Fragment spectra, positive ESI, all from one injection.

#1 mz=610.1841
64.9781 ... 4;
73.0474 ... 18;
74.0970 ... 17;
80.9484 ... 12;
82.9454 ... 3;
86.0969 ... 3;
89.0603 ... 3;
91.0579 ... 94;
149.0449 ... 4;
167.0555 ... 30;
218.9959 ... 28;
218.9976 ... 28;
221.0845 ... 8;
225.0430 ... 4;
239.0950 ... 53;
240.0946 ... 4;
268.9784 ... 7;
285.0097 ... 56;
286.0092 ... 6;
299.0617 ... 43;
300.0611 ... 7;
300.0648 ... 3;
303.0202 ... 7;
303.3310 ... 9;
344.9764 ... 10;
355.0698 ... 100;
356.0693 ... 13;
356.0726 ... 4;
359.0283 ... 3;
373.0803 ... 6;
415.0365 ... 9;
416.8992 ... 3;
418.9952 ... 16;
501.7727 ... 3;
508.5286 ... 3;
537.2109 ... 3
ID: Reads as siloxane background ion. Estimated probability 0.95. Observed at 25.8 min.

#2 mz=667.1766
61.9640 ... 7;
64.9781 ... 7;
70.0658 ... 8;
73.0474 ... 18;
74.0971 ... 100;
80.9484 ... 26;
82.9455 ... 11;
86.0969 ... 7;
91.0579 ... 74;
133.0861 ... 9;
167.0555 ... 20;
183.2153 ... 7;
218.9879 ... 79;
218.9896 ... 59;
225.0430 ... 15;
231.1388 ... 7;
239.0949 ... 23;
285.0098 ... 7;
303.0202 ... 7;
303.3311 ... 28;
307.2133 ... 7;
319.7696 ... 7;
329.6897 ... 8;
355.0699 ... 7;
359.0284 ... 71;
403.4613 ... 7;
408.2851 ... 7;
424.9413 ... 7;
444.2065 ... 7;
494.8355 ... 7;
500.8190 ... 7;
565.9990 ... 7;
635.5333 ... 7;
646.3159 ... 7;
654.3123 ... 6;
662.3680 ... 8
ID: No confident formula. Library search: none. Observed at 25.9 min.

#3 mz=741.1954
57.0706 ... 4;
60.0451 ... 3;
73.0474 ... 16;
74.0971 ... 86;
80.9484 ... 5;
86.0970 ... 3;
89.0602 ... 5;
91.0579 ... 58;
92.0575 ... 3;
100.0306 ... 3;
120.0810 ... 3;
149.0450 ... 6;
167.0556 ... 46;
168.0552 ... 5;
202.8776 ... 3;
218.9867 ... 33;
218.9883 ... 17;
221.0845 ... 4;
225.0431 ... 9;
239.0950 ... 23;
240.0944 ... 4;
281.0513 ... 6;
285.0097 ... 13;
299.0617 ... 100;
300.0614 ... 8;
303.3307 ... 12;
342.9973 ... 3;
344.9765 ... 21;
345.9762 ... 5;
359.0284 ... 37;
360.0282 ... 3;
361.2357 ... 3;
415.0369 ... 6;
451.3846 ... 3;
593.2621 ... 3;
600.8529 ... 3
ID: Reads as siloxane background ion. Estimated probability 0.95. Observed at 26.0 min.

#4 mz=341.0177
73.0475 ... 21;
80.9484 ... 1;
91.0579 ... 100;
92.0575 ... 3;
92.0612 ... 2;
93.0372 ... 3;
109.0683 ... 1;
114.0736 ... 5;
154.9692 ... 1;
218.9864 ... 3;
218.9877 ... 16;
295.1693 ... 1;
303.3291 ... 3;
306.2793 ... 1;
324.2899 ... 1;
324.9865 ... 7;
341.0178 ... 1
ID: Reads as metal adduct ion. Estimated probability 0.82. Observed at 26.0 min.

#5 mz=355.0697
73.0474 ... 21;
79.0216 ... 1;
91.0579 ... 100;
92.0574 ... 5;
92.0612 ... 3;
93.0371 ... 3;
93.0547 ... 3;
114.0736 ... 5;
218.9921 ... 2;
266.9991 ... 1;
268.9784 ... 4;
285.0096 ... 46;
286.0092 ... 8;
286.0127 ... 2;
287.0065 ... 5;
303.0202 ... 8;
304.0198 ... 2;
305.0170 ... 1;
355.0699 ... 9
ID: Reads as siloxane background ion. Estimated probability 0.95. Observed at 26.1 min.

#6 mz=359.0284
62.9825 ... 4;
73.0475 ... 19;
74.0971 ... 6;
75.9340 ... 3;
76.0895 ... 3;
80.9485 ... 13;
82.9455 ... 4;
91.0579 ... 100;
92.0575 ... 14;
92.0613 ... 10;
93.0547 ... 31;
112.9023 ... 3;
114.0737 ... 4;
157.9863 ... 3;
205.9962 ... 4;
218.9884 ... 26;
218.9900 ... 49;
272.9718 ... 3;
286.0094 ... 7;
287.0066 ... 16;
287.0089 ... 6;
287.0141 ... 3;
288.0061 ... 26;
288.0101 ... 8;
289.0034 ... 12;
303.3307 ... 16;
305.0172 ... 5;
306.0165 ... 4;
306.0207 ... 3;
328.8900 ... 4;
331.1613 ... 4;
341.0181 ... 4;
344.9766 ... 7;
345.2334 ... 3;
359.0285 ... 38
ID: No confident formula. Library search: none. Observed at 26.3 min.

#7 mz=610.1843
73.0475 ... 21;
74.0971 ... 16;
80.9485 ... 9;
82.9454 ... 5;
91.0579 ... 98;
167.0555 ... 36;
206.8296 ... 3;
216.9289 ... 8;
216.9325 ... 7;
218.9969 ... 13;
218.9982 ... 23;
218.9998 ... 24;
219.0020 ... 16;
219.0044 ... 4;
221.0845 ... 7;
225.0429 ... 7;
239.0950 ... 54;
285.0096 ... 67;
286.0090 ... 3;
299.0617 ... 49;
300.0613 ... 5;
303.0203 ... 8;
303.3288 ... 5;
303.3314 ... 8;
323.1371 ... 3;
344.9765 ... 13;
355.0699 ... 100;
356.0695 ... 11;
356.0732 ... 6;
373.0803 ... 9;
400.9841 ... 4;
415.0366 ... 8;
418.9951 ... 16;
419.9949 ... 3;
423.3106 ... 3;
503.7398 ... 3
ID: Reads as siloxane background ion. Estimated probability 0.95. Observed at 26.4 min.

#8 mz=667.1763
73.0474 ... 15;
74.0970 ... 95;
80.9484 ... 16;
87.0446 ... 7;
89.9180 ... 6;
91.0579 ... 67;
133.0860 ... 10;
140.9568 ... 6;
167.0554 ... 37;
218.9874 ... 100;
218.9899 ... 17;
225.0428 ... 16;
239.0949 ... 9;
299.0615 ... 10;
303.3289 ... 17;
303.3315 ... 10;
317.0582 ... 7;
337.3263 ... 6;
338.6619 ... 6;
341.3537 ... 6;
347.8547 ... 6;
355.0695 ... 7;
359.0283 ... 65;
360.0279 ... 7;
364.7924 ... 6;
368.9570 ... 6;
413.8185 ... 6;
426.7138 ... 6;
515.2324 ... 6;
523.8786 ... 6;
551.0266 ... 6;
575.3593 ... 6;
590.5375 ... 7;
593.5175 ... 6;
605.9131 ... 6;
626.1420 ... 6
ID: No confident formula. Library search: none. Observed at 26.5 min.

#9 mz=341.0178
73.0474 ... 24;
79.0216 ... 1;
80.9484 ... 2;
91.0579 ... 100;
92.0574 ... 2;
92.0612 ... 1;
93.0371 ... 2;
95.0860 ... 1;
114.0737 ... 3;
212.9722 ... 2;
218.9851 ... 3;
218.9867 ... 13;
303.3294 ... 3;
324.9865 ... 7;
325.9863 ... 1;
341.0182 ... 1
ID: Reads as metal adduct ion. Estimated probability 0.82. Observed at 26.6 min.

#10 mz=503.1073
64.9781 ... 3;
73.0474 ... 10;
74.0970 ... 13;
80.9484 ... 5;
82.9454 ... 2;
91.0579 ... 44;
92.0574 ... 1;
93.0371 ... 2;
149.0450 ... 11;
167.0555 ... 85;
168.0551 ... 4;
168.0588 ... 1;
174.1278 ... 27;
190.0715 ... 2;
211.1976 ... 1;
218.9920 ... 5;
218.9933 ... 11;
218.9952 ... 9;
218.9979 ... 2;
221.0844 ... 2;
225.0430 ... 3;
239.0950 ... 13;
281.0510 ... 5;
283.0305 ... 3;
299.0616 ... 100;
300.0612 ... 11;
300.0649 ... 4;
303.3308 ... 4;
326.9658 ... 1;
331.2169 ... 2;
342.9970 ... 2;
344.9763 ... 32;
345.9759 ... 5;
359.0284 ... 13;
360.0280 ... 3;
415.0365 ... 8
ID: Reads as siloxane background ion. Estimated probability 0.95. Observed at 26.6 min.

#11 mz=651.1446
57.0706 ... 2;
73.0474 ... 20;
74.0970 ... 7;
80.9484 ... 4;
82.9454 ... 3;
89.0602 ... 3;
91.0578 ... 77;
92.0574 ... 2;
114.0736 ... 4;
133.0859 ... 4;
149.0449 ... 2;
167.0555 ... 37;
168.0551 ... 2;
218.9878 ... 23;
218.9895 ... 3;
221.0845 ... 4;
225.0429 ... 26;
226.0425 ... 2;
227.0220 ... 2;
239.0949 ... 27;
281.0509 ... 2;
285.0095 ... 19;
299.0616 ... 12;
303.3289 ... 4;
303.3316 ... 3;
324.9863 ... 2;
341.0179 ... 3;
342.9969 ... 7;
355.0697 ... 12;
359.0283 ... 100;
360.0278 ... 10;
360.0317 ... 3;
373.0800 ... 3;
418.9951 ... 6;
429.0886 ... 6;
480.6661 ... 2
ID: Reads as siloxane background ion. Estimated probability 0.95. Observed at 26.7 min.

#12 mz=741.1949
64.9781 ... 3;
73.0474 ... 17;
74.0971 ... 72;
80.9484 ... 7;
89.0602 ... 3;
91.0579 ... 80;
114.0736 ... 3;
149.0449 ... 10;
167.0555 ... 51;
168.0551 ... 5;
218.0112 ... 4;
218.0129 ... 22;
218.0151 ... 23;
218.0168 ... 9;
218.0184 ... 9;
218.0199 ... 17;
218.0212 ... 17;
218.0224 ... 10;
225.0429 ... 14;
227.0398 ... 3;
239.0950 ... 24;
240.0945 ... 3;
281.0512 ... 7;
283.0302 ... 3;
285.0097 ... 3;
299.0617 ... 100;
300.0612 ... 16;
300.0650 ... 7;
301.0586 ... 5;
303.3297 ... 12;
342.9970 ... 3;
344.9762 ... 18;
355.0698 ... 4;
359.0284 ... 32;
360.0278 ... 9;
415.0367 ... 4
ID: Reads as siloxane background ion. Estimated probability 0.95. Observed at 26.7 min.

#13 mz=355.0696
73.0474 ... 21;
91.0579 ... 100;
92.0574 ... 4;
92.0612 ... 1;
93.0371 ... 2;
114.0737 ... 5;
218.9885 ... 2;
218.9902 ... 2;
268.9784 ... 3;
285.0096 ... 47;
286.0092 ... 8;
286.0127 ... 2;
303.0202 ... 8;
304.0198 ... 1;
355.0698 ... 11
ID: Reads as siloxane background ion. Estimated probability 0.95. Observed at 26.8 min.

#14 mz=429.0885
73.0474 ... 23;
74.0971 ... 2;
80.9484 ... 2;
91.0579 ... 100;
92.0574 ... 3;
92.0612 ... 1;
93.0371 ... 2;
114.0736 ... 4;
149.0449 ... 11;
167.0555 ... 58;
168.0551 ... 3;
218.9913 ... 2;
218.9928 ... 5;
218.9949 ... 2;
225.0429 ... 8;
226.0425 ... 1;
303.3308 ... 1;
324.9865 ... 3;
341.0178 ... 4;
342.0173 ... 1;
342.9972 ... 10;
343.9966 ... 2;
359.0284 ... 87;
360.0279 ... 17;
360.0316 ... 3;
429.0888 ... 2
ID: Reads as siloxane background ion. Estimated probability 0.95. Observed at 26.8 min.

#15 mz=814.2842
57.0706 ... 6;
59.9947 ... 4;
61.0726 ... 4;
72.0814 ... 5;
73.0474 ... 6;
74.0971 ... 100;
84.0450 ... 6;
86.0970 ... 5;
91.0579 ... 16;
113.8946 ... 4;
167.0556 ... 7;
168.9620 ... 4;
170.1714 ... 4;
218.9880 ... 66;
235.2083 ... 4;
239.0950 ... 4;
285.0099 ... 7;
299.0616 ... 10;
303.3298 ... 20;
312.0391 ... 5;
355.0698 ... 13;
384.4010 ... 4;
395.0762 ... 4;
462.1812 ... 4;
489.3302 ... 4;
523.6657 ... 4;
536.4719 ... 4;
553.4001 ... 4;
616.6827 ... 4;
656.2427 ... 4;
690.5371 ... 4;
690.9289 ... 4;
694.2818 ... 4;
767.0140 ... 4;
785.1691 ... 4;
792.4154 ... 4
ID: No confident formula. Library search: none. Observed at 27.0 min.

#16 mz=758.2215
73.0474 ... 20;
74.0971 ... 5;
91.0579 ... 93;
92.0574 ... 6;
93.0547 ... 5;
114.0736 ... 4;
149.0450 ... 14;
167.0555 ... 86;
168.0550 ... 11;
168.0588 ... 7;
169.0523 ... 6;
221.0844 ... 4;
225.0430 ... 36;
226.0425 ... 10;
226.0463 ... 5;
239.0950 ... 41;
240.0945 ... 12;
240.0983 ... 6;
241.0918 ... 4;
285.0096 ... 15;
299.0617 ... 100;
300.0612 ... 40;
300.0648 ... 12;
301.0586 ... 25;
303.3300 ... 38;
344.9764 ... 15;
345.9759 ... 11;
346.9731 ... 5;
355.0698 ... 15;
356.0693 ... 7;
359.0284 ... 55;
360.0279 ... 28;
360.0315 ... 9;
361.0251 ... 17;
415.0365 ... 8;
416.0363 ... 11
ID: Reads as siloxane background ion. Estimated probability 0.95. Observed at 27.0 min.

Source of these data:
MS platform: Q Exactive HF
Run details: run type: blank
Project: Top-down venomics of 12 turkish viper species
Tags: Venom, Top-down proteomics, Top-down venomics
